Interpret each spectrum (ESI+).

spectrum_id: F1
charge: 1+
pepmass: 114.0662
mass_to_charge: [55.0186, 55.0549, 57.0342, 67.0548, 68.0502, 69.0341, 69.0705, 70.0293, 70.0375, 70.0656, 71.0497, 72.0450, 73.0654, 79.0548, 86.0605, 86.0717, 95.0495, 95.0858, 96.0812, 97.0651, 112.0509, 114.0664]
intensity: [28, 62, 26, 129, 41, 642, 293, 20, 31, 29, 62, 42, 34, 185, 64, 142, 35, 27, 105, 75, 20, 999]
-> Likely formula C4H7N3O ([M+H]+, ion C4H8N3O+). Retention time: 0.0 min.

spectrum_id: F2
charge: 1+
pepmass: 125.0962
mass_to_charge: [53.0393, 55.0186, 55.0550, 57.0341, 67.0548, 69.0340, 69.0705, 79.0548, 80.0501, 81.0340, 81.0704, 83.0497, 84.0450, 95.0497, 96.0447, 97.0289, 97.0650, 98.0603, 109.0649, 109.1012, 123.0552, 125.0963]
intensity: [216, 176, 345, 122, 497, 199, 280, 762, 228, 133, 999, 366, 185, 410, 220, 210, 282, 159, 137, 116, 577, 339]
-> Likely formula C8H12O ([M+H]+, ion C8H13O+). Retention time: 0.0 min.
Fragment ions: 125.0963 C8H13O+ precursor; 109.0649 C7H9O+; 97.0650 C6H9O+; 95.0497 C6H7O+; 83.0497 C5H7O+; 81.0704 C6H9+; 81.0340 C5H5O+; 79.0548 C6H7+; 69.0705 C5H9+; 69.0340 C4H5O+; 67.0548 C5H7+; 57.0341 C3H5O+; 55.0550 C4H7+; 55.0186 C3H3O+; 53.0393 C4H5+

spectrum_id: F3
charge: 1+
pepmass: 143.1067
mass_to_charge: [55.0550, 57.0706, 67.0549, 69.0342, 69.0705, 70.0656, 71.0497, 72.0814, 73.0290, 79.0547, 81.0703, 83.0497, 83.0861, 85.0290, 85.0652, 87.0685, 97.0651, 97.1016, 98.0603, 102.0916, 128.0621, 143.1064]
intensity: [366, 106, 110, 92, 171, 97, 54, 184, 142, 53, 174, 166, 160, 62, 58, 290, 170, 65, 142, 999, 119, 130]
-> Likely formula C8H14O2 ([M+H]+, ion C8H15O2+). Some main peaks are unassigned, so the spectrum may be mixed. Retention time: 0.0 min.

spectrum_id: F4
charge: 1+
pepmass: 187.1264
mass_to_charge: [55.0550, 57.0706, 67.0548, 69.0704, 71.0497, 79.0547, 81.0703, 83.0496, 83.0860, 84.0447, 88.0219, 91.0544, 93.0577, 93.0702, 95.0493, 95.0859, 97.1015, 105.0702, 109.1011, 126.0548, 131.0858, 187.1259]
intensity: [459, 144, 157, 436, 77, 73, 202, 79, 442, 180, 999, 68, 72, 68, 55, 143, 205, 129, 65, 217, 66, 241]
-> [M+H]+ of C9H18N2S, probably 3-cyclohexyl-1,1-dimethylthiourea, CN(C)C(=S)NC1CCCCC1. A better scan would help confirm this. Retention time: 0.1 min.
Ranked candidates for C9H18N2S [M+H]+: 3-cyclohexyl-1,1-dimethylthiourea, CN(C)C(=S)NC1CCCCC1 0.73; something else 0.27
Fragment ions: 187.1259 C9H19N2S+ precursor; 109.1011 C8H13+; 97.1015 C7H13+; 95.0859 C7H11+; 93.0702 C7H9+; 91.0544 C7H7+; 88.0219 C3H6NS+; 83.0860 C6H11+ from *C1CCCCC1; 81.0703 C6H9+; 79.0547 C6H7+; 69.0704 C5H9+; 67.0548 C5H7+; 57.0706 C4H9+; 55.0550 C4H7+

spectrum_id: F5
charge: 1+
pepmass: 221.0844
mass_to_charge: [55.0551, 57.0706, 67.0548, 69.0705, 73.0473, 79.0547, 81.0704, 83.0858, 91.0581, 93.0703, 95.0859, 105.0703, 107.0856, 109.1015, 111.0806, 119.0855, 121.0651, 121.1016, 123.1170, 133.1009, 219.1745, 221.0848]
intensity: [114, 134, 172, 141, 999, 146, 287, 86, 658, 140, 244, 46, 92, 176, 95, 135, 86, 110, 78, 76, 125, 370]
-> Tentative composition C9H17O4S+. This spectrum alone may not be enough to confirm it. Retention time: 0.1 min.
Ranked candidates for C9H16O4S [M+H]+: CS(=O)CCCCCCC(=O)C(=O)O (in silico) 0.10; something else 0.90
Fragment ions: 221.0848 C9H17O4S+ precursor; 123.1170 C9H15+; 121.1016 C9H13+; 121.0651 C8H9O+; 119.0855 C9H11+; 111.0806 C7H11O+; 109.1015 C8H13+; 107.0856 C8H11+; 105.0703 C8H9+; 95.0859 C7H11+; 93.0703 C7H9+; 91.0581 C4H11S+; 83.0858 C6H11+; 81.0704 C6H9+; 79.0547 C6H7+; 69.0705 C5H9+; 67.0548 C5H7+; 57.0706 C4H9+; 55.0551 C4H7+

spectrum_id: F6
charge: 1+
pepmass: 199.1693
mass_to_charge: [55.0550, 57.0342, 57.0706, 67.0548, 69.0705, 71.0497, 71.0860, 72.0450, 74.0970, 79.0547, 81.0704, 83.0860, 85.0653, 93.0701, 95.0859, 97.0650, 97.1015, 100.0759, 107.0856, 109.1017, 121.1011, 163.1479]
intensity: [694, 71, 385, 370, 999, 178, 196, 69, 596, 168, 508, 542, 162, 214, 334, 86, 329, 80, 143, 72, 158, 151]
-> Likely formula C12H22O2 ([M+H]+, ion C12H23O2+). Retention time: 0.1 min.
Fragment ions: 163.1479 C12H19+; 121.1011 C9H13+; 109.1017 C8H13+; 107.0856 C8H11+; 97.1015 C7H13+; 97.0650 C6H9O+; 95.0859 C7H11+; 93.0701 C7H9+; 85.0653 C5H9O+; 83.0860 C6H11+; 81.0704 C6H9+; 79.0547 C6H7+; 71.0860 C5H11+; 71.0497 C4H7O+; 69.0705 C5H9+; 67.0548 C5H7+; 57.0706 C4H9+; 57.0342 C3H5O+; 55.0550 C4H7+

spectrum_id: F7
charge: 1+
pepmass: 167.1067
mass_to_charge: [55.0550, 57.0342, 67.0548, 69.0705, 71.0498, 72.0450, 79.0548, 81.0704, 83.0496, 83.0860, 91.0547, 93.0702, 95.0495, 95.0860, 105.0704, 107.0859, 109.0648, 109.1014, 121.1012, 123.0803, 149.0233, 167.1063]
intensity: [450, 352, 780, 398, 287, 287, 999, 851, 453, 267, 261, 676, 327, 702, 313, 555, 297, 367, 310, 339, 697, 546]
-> Mass differences fit CH2O2 to 121.1012, C2H4O2 to 107.0859. Low-mass fragments fit 121.1012 C9H13+, 109.1014 C8H13+, 107.0859 C8H11+, 105.0704 C8H9+, 95.0860 C7H11+, 95.0495 C6H7O+, 93.0702 C7H9+, 91.0547 C7H7+, 83.0860 C6H11+, 83.0496 C5H7O+, 81.0704 C6H9+, 79.0548 C6H7+, 71.0498 C4H7O+, 69.0705 C5H9+, 67.0548 C5H7+, 57.0342 C3H5O+, 55.0550 C4H7+. Commonly read as 91.0547 (benzyl or tropylium), though other structures fit. No confident formula. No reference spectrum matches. Retention time: 0.1 min.

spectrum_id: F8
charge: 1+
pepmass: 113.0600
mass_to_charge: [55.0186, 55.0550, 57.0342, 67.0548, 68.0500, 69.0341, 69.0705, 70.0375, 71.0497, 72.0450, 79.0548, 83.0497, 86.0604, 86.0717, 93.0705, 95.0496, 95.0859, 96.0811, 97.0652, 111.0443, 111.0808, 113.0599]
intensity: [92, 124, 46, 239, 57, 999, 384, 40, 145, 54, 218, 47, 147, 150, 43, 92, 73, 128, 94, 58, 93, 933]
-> Tentative composition C6H9O2+. Possibly formed in the source. Retention time: 0.1 min.
Fragment ions: 113.0599 C6H9O2+ precursor; 95.0496 C6H7O+; 83.0497 C5H7O+; 71.0497 C4H7O+; 69.0705 C5H9+; 69.0341 C4H5O+; 67.0548 C5H7+; 57.0342 C3H5O+; 55.0550 C4H7+; 55.0186 C3H3O+

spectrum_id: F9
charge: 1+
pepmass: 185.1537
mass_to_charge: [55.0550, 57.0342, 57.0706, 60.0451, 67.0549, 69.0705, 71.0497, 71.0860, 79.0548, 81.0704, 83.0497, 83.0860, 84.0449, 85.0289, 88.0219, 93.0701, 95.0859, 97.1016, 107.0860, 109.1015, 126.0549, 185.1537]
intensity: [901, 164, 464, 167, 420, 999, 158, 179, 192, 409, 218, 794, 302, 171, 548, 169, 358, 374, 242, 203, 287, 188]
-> Likely formula C11H20O2 ([M+H]+, ion C11H21O2+). Retention time: 0.1 min.
Fragment ions: 185.1537 C11H21O2+ precursor; 109.1015 C8H13+; 107.0860 C8H11+; 97.1016 C7H13+; 95.0859 C7H11+; 93.0701 C7H9+; 85.0289 C4H5O2+; 83.0860 C6H11+; 83.0497 C5H7O+; 81.0704 C6H9+; 79.0548 C6H7+; 71.0860 C5H11+; 71.0497 C4H7O+; 69.0705 C5H9+; 67.0549 C5H7+; 57.0706 C4H9+; 57.0342 C3H5O+; 55.0550 C4H7+

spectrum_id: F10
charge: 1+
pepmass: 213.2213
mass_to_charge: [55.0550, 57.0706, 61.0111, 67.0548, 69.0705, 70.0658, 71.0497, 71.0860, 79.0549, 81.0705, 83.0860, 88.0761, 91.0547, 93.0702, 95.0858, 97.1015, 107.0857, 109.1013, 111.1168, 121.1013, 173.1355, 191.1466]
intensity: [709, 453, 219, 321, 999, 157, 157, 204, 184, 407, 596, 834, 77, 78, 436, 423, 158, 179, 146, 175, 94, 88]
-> Low-mass fragments fit 111.1168 C8H15+, 97.1015 C7H13+, 83.0860 C6H11+, 71.0860 C5H11+, 71.0497 C4H7O+, 69.0705 C5H9+, 57.0706 C4H9+, 55.0550 C4H7+. No confident formula. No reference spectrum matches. Retention time: 0.1 min.

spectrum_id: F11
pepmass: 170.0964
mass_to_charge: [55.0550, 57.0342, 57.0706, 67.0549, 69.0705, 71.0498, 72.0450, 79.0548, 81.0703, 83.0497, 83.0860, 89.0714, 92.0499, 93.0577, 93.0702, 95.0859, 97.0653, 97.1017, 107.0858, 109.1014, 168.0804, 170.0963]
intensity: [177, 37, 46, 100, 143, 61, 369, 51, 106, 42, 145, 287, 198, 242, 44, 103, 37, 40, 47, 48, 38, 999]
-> Composition C12H12N+; not identified further. Retention time: 0.1 min.

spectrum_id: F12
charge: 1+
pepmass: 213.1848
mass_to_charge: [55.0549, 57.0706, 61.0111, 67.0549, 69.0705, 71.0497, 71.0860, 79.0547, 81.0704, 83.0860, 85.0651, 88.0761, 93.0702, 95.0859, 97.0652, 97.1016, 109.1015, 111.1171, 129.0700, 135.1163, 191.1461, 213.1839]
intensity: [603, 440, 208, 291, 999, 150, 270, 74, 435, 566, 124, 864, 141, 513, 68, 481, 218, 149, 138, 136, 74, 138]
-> Composition C13H25O2+; not identified further. Retention time: 0.1 min.
Fragment ions: 213.1839 C13H25O2+ precursor; 135.1163 C10H15+; 111.1171 C8H15+; 109.1015 C8H13+; 97.1016 C7H13+; 97.0652 C6H9O+; 95.0859 C7H11+; 93.0702 C7H9+; 85.0651 C5H9O+; 83.0860 C6H11+; 81.0704 C6H9+; 79.0547 C6H7+; 71.0860 C5H11+; 71.0497 C4H7O+; 69.0705 C5H9+; 67.0549 C5H7+; 57.0706 C4H9+; 55.0549 C4H7+

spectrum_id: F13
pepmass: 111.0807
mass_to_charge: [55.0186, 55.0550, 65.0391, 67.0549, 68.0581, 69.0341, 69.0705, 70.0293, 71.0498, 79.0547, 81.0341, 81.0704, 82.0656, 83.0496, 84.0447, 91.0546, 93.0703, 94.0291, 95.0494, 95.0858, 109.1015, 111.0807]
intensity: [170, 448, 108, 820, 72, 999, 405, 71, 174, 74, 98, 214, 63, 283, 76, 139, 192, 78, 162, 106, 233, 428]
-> Likely formula C7H10O ([M+H]+, ion C7H11O+). Retention time: 0.1 min.
Fragment ions: 111.0807 C7H11O+ precursor; 95.0494 C6H7O+; 93.0703 C7H9+; 83.0496 C5H7O+; 81.0704 C6H9+; 81.0341 C5H5O+; 79.0547 C6H7+; 71.0498 C4H7O+; 69.0705 C5H9+; 69.0341 C4H5O+; 67.0549 C5H7+; 65.0391 C5H5+; 55.0550 C4H7+; 55.0186 C3H3O+

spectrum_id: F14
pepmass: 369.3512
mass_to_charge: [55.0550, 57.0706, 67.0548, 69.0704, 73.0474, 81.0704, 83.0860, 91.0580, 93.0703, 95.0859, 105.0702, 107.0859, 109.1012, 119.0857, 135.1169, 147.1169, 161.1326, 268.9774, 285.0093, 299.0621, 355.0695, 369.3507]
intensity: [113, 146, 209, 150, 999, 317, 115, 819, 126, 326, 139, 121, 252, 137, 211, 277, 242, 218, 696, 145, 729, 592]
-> Composition C27H45+; not identified further. Retention time: 0.1 min.

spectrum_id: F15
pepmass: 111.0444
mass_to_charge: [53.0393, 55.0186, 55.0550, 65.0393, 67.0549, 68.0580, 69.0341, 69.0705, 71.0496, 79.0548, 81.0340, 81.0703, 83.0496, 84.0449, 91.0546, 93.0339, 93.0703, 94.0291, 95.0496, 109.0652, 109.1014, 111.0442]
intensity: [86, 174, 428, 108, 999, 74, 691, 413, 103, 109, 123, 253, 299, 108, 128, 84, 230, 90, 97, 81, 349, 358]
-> Likely formula C6H6O2 ([M+H]+, ion C6H7O2+). Retention time: 0.1 min.
Ranked candidates for C6H6O2 [M+H]+: Hydroquinone, Oc1ccc(O)cc1 0.16; Catechol, Oc1ccccc1O 0.05; Resorcinol, Oc1cccc(O)c1 0.04; something else 0.75
Fragment ions: 111.0442 C6H7O2+ precursor; 93.0339 C6H5O+; 83.0496 C5H7O+; 81.0340 C5H5O+; 69.0341 C4H5O+; 67.0549 C5H7+; 65.0393 C5H5+; 55.0550 C4H7+; 55.0186 C3H3O+; 53.0393 C4H5+

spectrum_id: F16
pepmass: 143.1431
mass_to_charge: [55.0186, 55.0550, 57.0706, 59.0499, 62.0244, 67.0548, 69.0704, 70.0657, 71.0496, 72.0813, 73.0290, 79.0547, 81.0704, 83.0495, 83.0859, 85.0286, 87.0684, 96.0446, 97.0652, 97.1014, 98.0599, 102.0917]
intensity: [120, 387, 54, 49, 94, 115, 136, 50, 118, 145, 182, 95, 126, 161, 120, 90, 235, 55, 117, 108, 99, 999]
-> Likely formula C9H18O ([M+H]+, ion C9H19O+). Some main peaks are unassigned, so the spectrum may be mixed. Retention time: 0.1 min.

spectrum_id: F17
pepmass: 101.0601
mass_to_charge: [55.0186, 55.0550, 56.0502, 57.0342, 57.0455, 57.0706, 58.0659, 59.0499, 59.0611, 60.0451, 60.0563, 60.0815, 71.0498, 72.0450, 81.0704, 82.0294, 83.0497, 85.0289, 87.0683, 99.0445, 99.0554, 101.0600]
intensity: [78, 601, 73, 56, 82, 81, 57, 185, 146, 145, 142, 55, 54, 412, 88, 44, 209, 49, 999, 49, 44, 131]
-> Composition C5H9O2+; not identified further. A better scan would help confirm this. Retention time: 0.1 min.

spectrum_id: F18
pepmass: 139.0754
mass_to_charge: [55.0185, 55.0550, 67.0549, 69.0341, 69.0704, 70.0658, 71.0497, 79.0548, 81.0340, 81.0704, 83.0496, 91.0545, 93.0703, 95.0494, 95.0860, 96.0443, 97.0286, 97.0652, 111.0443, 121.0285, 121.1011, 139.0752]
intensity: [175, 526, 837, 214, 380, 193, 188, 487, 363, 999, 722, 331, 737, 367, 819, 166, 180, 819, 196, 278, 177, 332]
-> Mass differences fit C2H2O to 97.0652, CO2 to 95.0860, CH2O2 to 93.0703, C2H4O2 to 79.0548. Low-mass fragments fit 111.0443 C6H7O2+, 97.0652 C6H9O+, 97.0286 C5H5O2+, 95.0860 C7H11+, 95.0494 C6H7O+, 93.0703 C7H9+, 91.0545 C7H7+, 83.0496 C5H7O+, 81.0704 C6H9+, 81.0340 C5H5O+, 79.0548 C6H7+, 71.0497 C4H7O+, 70.0658 C4H8N+, 69.0704 C5H9+, 69.0341 C4H5O+, 67.0549 C5H7+, 55.0550 C4H7+, 55.0185 C3H3O+. Commonly read as 91.0545 (benzyl or tropylium), 70.0658 (proline immonium), though other structures fit. No confident formula. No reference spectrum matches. Retention time: 0.1 min.

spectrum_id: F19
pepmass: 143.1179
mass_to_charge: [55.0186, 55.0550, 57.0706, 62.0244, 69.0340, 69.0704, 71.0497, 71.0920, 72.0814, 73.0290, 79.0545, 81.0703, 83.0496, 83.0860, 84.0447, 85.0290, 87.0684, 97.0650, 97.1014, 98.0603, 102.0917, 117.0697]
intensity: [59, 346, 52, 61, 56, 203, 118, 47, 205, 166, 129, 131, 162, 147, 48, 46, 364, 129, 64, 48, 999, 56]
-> Tentative composition C7H15N2O+. Retention time: 0.1 min.
Fragment ions: 102.0917 C5H12NO+; 98.0603 C5H8NO+; 97.0650 C6H9O+; 84.0447 C4H6NO+; 83.0860 C6H11+; 83.0496 C5H7O+; 81.0703 C6H9+; 79.0545 C6H7+; 72.0814 C4H10N+; 71.0497 C4H7O+; 69.0704 C5H9+; 69.0340 C4H5O+; 57.0706 C4H9+; 55.0550 C4H7+; 55.0186 C3H3O+

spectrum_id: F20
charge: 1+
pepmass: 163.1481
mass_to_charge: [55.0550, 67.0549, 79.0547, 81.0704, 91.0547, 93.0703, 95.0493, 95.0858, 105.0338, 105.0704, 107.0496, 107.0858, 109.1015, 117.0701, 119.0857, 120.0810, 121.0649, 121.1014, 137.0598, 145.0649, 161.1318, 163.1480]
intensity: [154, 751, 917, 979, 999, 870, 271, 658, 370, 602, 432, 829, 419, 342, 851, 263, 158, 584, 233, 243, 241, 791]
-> Mass differences fit C3H6 to 121.1014, C4H8 to 107.0858, C5H8 to 95.0858. Ranked ion formulas (unconfirmed): C12H19+, score 0.61. Assuming C12H19+: fragment formulas: 121.1014 C9H13+, 119.0857 C9H11+, 109.1015 C8H13+, 107.0858 C8H11+, 105.0704 C8H9+, 95.0858 C7H11+, 93.0703 C7H9+, 91.0547 C7H7+, 81.0704 C6H9+, 79.0547 C6H7+, 67.0549 C5H7+, 55.0550 C4H7+. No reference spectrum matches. Retention time: 0.1 min.

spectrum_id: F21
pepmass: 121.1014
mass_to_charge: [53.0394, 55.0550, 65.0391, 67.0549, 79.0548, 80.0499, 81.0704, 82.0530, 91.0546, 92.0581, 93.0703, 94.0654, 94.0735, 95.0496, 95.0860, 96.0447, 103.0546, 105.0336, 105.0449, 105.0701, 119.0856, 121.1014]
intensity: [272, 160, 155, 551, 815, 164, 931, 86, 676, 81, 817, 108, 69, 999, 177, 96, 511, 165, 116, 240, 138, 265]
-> Composition C9H13+; not identified further. Retention time: 0.1 min.
Fragment ions: 121.1014 C9H13+ precursor; 105.0701 C8H9+; 95.0860 C7H11+; 93.0703 C7H9+; 91.0546 C7H7+; 81.0704 C6H9+; 79.0548 C6H7+; 67.0549 C5H7+; 65.0391 C5H5+; 55.0550 C4H7+; 53.0394 C4H5+

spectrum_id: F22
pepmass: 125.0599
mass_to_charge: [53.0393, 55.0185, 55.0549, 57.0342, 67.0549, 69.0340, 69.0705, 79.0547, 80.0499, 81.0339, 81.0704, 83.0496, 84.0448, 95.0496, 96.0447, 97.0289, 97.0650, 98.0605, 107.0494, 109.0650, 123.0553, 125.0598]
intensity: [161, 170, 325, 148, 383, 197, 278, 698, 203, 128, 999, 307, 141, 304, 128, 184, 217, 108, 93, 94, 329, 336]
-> Likely formula C7H8O2 ([M+H]+, ion C7H9O2+). Retention time: 0.1 min.
Ranked candidates for C7H8O2 [M+H]+: Gastrodigenin, OCc1ccc(O)cc1 0.08; Methylhydroquinone, Cc1cc(O)ccc1O 0.07; 3-hydroxybenzyl alcohol, OCc1cccc(O)c1 0.04; Salicyl alcohol, OCc1ccccc1O 0.03; something else 0.78
Fragment ions: 125.0598 C7H9O2+ precursor; 107.0494 C7H7O+; 97.0650 C6H9O+; 97.0289 C5H5O2+; 95.0496 C6H7O+; 83.0496 C5H7O+; 81.0704 C6H9+; 81.0339 C5H5O+; 79.0547 C6H7+; 69.0705 C5H9+; 69.0340 C4H5O+; 67.0549 C5H7+; 57.0342 C3H5O+; 55.0549 C4H7+; 55.0185 C3H3O+; 53.0393 C4H5+

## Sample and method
Source: Mus musculus
Acquired on: Q Exactive
This injection: method: C8 column, positive mode, Q Exactive; latitude and longitude as deposited: 35.19 N, 97.44 W; extract: methanol-water (1:1); material: heart slices
Title: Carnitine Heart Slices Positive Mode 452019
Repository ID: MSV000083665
